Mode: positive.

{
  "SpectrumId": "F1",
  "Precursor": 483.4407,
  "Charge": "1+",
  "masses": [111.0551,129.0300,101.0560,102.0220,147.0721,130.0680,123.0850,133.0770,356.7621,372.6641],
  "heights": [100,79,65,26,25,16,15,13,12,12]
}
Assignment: Ion formula C30H59O4+; adduct and structure open. A better scan would help confirm this. Much of the strong signal is not assigned to this ion. It comes off at 1672 s.

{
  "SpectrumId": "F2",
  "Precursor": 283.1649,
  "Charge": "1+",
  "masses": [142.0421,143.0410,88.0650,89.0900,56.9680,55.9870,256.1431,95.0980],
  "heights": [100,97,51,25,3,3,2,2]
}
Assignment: Ion formula probably C14H23N2O4+. A better scan would help confirm this. Much of the strong signal is not assigned to this ion. It comes off at 1672 s.

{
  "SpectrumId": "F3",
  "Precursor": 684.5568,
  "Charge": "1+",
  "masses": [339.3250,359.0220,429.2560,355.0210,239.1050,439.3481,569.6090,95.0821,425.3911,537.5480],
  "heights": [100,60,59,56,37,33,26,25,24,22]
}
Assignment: Ion formula probably C43H74NO5+. It comes off at 1672 s.

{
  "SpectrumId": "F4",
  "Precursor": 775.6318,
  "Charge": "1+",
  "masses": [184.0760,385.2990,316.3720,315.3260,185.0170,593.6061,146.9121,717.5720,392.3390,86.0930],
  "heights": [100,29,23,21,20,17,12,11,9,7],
  "ion": ["C12H10NO+","","","C20H43O2+","","","","","",""]
}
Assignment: Ion formula probably C43H88N2O7P+. Estimated probability 0.79. It comes off at 1672 s.

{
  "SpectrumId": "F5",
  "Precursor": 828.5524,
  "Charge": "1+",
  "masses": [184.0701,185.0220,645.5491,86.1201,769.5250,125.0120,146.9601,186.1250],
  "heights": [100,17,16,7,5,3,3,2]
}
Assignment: Ion formula probably C48H79NO8P+. It comes off at 1673 s.

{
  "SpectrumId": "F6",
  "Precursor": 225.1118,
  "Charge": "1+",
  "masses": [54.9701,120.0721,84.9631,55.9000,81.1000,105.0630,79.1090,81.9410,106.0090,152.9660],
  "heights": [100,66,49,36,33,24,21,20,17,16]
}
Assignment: Ion formula C12H17O4+; adduct and structure open. A better scan would help confirm this. Much of the strong signal is not assigned to this ion. It comes off at 1673 s.

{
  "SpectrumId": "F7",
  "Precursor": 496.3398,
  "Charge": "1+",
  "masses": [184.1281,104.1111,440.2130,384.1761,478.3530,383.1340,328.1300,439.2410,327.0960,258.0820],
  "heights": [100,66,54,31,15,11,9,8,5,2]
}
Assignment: Ion formula probably C24H51NO7P+. Much of the strong signal is not assigned to this ion. It comes off at 1673 s.

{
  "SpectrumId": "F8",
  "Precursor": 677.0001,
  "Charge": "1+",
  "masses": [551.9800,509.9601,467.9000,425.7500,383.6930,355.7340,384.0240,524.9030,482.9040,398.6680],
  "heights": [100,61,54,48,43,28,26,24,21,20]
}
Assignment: Reads as inorganic or metal-containing ion. Estimated probability 0.65. It comes off at 1674 s.

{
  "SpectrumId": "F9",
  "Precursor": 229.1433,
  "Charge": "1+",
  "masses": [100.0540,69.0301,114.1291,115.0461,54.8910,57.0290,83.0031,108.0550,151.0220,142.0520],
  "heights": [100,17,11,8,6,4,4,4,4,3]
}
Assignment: Ion formula probably C12H21O4+. Another ion of the same compound would help confirm this. Much of the strong signal is not assigned to this ion. It comes off at 1674 s.

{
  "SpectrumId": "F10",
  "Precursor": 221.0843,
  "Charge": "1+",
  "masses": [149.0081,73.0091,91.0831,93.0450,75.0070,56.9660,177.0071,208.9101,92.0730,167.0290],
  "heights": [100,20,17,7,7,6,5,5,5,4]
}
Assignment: No confident formula. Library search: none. It comes off at 1674 s.

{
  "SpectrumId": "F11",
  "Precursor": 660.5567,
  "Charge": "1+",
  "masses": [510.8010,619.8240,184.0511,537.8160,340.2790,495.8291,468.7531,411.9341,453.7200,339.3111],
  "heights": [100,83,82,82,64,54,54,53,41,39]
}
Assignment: Ion formula probably C41H74NO5+. Much of the strong signal is not assigned to this ion. It comes off at 1674 s.

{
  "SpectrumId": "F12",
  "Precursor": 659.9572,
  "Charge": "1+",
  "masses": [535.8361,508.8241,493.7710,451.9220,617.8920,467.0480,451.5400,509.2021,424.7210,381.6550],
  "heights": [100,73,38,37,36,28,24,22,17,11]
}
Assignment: Reads as inorganic or metal-containing ion. Estimated probability 0.65. It comes off at 1674 s.

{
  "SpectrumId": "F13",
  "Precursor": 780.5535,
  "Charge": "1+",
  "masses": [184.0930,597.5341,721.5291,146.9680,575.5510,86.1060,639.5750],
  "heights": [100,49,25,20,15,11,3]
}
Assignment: Ion formula probably C44H79NO8P+. It comes off at 1674 s.

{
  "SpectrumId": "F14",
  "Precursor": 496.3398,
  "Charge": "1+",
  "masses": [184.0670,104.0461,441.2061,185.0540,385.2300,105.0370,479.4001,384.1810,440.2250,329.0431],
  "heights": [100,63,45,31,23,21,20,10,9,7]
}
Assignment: Ion formula probably C24H51NO7P+. Much of the strong signal is not assigned to this ion. It comes off at 1675 s.

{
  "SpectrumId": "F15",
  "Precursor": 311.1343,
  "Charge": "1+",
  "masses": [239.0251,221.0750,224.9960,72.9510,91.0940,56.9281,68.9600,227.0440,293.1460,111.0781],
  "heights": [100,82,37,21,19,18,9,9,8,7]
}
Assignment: Reads as siloxane background ion. A better scan would help confirm this. Estimated probability 0.93. It comes off at 1675 s.

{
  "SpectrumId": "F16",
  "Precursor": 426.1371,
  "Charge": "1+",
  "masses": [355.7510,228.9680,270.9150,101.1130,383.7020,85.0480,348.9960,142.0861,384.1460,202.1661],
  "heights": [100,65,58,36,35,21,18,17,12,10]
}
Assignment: No confident formula. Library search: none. It comes off at 1675 s.

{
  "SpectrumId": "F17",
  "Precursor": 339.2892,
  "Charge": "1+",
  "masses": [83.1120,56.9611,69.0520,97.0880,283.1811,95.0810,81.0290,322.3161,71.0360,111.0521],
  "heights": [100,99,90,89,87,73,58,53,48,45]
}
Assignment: No confident formula. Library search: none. It comes off at 1675 s.

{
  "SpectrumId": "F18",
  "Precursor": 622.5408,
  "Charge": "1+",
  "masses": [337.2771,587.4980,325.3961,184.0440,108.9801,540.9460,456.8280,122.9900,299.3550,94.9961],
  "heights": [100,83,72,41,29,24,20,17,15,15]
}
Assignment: Ion formula probably C38H72NO5+. It comes off at 1675 s.

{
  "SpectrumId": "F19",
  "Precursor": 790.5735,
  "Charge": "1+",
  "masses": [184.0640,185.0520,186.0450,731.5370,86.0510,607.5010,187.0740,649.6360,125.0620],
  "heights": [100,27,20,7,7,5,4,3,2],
  "ion": ["","","","C44H76O6P+","","","C12H11O2+","",""]
}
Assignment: Ion formula probably C44H82NNaO7P+. It comes off at 1676 s.

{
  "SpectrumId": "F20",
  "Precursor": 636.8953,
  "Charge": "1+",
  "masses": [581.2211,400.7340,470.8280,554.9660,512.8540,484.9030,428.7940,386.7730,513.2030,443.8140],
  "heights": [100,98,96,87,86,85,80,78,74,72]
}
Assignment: Reads as inorganic or metal-containing ion. Estimated probability 0.65. It comes off at 1676 s.

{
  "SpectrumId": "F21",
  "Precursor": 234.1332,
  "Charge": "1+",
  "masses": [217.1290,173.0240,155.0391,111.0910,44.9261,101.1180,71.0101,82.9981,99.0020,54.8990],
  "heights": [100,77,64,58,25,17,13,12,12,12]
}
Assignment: No confident formula. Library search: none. It comes off at 1676 s.

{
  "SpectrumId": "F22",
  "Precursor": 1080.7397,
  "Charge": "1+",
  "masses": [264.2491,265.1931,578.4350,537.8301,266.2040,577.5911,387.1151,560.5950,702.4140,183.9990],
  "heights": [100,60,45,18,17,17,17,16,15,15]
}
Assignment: Ion formula probably C56H106NO18+. A better scan would help confirm this. Much of the strong signal is not assigned to this ion. It comes off at 1677 s.

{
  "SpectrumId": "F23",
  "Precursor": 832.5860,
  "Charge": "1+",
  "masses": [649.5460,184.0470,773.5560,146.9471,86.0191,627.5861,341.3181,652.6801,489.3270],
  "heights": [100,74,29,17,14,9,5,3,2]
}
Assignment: Ion formula probably C46H84NNaO8P+. A better scan would help confirm this. It comes off at 1677 s.

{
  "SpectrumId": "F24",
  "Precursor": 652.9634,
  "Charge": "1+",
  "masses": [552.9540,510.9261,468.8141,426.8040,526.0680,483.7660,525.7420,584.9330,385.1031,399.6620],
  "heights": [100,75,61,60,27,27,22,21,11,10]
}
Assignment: Reads as inorganic or metal-containing ion. Estimated probability 0.65. It comes off at 1677 s.

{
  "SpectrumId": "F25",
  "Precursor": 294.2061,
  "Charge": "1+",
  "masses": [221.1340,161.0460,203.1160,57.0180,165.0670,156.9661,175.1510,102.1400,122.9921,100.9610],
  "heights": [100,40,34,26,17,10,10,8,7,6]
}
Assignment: Ion formula probably C17H28NO3+. A better scan would help confirm this. Much of the strong signal is not assigned to this ion. It comes off at 1677 s.

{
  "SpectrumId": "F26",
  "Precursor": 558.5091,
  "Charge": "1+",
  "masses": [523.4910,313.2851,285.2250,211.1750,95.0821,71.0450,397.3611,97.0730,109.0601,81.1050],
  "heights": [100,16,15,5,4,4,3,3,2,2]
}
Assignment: Ion formula C33H68NO5+; adduct and structure open. A better scan would help confirm this. It comes off at 1677 s.

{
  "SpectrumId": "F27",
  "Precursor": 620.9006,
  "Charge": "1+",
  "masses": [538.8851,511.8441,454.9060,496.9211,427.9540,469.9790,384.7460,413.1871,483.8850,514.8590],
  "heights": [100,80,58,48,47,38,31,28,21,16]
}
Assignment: Reads as inorganic or metal-containing ion. Estimated probability 0.65. It comes off at 1678 s.

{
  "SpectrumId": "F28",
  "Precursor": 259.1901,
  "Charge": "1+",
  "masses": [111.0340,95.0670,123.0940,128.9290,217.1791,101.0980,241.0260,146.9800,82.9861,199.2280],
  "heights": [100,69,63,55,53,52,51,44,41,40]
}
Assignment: Neutral losses: C2H2O to 217.1791. No confident formula. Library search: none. It comes off at 1678 s.

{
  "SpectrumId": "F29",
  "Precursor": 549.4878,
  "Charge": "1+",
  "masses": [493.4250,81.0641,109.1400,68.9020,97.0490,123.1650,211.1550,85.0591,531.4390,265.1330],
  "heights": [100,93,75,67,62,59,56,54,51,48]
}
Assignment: Ion formula probably C35H65O4+. It comes off at 1678 s.

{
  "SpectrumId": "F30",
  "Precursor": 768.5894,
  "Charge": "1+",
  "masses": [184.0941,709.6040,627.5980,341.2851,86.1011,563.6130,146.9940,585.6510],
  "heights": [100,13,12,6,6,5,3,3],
  "ion": ["C7H15NNaO3+","","","","","C39H79O+","",""]
}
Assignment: Ion formula probably C42H84NNaO7P+. Another ion of the same compound would help confirm this. Estimated probability 0.70. It comes off at 1678 s.

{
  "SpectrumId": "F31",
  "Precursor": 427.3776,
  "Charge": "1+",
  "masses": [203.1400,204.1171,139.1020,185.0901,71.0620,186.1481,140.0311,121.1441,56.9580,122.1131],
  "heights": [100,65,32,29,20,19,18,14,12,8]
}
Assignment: Ion formula probably C26H51O4+. A better scan would help confirm this. Much of the strong signal is not assigned to this ion. It comes off at 1678 s.

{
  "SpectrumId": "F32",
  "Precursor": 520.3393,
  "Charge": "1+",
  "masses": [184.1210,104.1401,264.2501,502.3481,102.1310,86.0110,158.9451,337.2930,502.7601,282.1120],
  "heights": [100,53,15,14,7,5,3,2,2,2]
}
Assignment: Ion formula C26H51NO7P+; adduct and structure open. A better scan would help confirm this. Much of the strong signal is not assigned to this ion. It comes off at 1678 s.

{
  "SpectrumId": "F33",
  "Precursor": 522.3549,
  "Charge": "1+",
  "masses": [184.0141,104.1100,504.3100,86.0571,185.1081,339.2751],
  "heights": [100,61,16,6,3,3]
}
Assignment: Ion formula probably C26H53NO7P+. It comes off at 1678 s.

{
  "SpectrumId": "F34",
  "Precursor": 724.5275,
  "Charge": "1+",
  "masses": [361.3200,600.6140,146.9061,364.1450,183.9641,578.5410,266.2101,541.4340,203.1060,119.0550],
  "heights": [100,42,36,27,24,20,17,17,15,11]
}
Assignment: Ion formula probably C39H76NNaO7P+. Another ion of the same compound would help confirm this. It comes off at 1678 s.

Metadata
Organism or sample type: Homo sapiens
MS platform: Orbitrap Eclipse
Run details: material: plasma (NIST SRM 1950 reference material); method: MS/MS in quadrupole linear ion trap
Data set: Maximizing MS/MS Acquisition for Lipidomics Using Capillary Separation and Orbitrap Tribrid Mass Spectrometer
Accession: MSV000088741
